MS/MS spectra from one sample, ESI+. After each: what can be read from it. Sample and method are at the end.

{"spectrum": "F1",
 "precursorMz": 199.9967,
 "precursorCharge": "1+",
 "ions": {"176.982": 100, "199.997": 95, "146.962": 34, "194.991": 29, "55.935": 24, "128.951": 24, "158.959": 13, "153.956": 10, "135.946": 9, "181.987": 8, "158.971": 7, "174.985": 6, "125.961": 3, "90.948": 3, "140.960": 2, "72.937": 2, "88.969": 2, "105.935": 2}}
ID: Reads as inorganic or metal-containing ion. Elutes at 10.6 min.

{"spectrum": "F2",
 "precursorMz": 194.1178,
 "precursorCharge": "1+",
 "ions": {"194.118": [100, "C11H16NO2+ precursor"], "135.044": [59, "C8H7O2+"], "107.049": [20, "C7H7O+"], "58.066": [14, "C3H8N+"], "130.017": 4, "170.973": 2, "77.975": 1, "184.914": 1, "121.903": 1}}
ID: Likely formula C11H16NO2 ([M]+, ion C11H16NO2+). Elutes at 10.7 min.
Chance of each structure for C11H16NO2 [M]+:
- (4-carboxyphenyl)methyl-trimethylazanium, C[N+](C)(C)Cc1ccc(C(=O)O)cc1, p=0.57
- (3-carboxyphenyl)methyl-trimethylazanium, C[N+](C)(C)Cc1cccc(C(=O)O)c1, p=0.06
- none of these, p=0.37

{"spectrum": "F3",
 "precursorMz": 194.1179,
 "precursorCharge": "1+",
 "ions": {"194.118": [100, "C11H16NO2+ precursor"], "135.044": [73, "C8H7O2+"], "58.066": [16, "C3H8N+"], "107.049": [9, "C7H7O+"], "93.090": 4}}
ID: Likely formula C11H16NO2 ([M]+, ion C11H16NO2+). Elutes at 10.8 min.
Chance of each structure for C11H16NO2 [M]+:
- (4-carboxyphenyl)methyl-trimethylazanium, C[N+](C)(C)Cc1ccc(C(=O)O)cc1, p=0.57
- (3-carboxyphenyl)methyl-trimethylazanium, C[N+](C)(C)Cc1cccc(C(=O)O)c1, p=0.06
- none of these, p=0.37

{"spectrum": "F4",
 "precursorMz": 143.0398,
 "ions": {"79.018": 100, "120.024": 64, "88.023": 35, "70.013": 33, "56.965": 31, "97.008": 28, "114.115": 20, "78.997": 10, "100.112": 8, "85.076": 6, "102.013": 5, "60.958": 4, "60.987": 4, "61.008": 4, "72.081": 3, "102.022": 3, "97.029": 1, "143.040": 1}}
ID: No formula scored well. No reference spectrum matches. Elutes at 10.9 min.

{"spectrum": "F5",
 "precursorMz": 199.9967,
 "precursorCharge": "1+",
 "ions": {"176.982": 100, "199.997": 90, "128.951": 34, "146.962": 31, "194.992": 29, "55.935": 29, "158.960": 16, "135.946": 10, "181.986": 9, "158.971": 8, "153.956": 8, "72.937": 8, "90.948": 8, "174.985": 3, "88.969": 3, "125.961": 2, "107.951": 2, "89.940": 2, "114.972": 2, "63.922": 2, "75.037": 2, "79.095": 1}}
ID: Reads as inorganic or metal-containing ion. Elutes at 10.9 min.

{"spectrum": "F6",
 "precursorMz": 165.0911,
 "ions": {"165.091": [100, "C10H13O2+ precursor"], "137.096": [36, "C9H13O+"], "109.102": [13, "C8H13+"], "142.026": 12, "141.978": 12, "67.055": [11, "C5H7+"], "124.015": 9, "122.073": [8, "C8H10O+•"], "101.026": 8, "119.086": [7, "C9H11+"], "116.966": 6, "95.085": [5, "C7H11+"], "81.070": [3, "C6H9+"], "100.024": 3, "91.054": [3, "C7H7+"], "119.036": 3, "79.054": [2, "C6H7+"], "107.049": [2, "C7H7O+"], "103.997": 2, "80.945": 1, "53.039": 1, "118.035": 1, "69.034": 1}}
ID: Likely formula C10H12O2 ([M+H]+, ion C10H13O2+). Elutes at 10.9 min.
Chance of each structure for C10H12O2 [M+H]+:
- (2,3,5-trimethylphenyl) formate, Cc1cc(C)c(C)c(OC=O)c1, p=0.13
- 4a,5,8,8a-tetrahydro-4H-chromene-4-carbaldehyde, O=CC1C=COC2CC=CCC12, p=0.08
- 2,5,5-trimethyl-4H-cyclopenta[b]furan-6-one, Cc1cc2c(o1)C(=O)C(C)(C)C2, p=0.08
- CC1=C2CCC(C)C=C2OC1=O, p=0.07
- none of these, p=0.64

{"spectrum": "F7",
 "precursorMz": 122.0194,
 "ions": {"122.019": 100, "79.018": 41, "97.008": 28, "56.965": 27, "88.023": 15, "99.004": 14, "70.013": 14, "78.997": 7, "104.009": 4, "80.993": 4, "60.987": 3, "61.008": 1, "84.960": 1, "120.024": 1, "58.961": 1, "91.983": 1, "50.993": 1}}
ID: Precursor loses H2O to 104.009. No formula scored well. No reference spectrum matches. Elutes at 10.9 min.

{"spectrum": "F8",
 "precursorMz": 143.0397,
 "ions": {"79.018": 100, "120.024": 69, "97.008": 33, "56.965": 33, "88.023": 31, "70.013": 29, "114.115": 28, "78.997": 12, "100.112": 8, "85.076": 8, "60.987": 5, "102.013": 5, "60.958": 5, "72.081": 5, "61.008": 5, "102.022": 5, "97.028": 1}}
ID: No formula scored well. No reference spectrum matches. Elutes at 11.0 min.

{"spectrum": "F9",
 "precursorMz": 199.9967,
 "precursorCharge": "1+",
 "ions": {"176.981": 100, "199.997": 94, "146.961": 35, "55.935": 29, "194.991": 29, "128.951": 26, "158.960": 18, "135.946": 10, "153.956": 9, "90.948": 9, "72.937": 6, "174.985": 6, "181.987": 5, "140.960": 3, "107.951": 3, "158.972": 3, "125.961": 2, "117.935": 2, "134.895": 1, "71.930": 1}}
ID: Reads as inorganic or metal-containing ion. Elutes at 11.0 min.

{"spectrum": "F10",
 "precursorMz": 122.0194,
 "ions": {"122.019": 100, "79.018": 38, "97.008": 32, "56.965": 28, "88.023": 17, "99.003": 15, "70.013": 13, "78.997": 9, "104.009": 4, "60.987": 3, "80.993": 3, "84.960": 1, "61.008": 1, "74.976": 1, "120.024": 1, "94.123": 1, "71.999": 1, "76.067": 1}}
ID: Precursor loses H2O to 104.009. No formula scored well. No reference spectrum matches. Elutes at 11.1 min.

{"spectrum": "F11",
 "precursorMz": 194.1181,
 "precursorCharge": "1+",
 "ions": {"194.118": [100, "C11H16NO2+ precursor"], "135.044": [60, "C8H7O2+"], "107.049": [16, "C7H7O+"], "58.066": [16, "C3H8N+"], "130.017": 2, "170.973": 1}}
ID: Likely formula C11H16NO2 ([M]+, ion C11H16NO2+). Elutes at 11.1 min.
Chance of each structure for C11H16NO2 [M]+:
- (4-carboxyphenyl)methyl-trimethylazanium, C[N+](C)(C)Cc1ccc(C(=O)O)cc1, p=0.57
- (3-carboxyphenyl)methyl-trimethylazanium, C[N+](C)(C)Cc1cccc(C(=O)O)c1, p=0.06
- none of these, p=0.37

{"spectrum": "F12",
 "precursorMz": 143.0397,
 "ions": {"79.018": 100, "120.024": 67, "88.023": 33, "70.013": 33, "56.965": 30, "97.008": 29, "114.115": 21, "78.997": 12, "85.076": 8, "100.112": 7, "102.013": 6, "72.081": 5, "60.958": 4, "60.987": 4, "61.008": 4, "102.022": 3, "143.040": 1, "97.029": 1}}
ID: No formula scored well. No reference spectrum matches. Elutes at 11.2 min.

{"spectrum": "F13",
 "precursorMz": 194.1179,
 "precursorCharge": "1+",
 "ions": {"194.118": [100, "C11H16NO2+ precursor"], "135.044": [57, "C8H7O2+"], "107.049": [19, "C7H7O+"], "58.066": [17, "C3H8N+"], "130.017": 2, "170.974": 2}}
ID: Likely formula C11H16NO2 ([M]+, ion C11H16NO2+). Elutes at 11.3 min.
Chance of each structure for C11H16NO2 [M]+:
- (4-carboxyphenyl)methyl-trimethylazanium, C[N+](C)(C)Cc1ccc(C(=O)O)cc1, p=0.57
- (3-carboxyphenyl)methyl-trimethylazanium, C[N+](C)(C)Cc1cccc(C(=O)O)c1, p=0.06
- none of these, p=0.37

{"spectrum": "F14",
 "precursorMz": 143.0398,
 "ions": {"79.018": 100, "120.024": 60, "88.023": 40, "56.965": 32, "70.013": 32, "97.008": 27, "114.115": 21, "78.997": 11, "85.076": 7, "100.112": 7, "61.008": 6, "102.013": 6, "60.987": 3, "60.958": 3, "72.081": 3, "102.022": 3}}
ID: No formula scored well. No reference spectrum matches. Elutes at 11.3 min.

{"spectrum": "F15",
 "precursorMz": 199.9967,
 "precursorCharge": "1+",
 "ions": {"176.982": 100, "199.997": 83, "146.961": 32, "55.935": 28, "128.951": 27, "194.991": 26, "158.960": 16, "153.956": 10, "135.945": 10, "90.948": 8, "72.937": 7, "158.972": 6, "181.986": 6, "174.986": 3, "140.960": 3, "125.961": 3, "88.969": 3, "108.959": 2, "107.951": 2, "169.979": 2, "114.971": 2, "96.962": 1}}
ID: Reads as inorganic or metal-containing ion. Elutes at 11.3 min.

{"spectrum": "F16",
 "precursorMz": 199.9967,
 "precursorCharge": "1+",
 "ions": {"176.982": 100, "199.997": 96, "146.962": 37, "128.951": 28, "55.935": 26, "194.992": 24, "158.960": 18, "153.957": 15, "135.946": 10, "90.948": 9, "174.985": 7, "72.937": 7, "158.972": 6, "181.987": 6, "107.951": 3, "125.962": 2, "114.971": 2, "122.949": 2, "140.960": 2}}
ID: Reads as inorganic or metal-containing ion. Elutes at 11.4 min.

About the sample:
Source: Eurotium cristatum
Data set: Chinese Hunan Fuzhuan brick tea project datasets
Tags: dark tea, solid fermentation, Fuzhuan brick tea
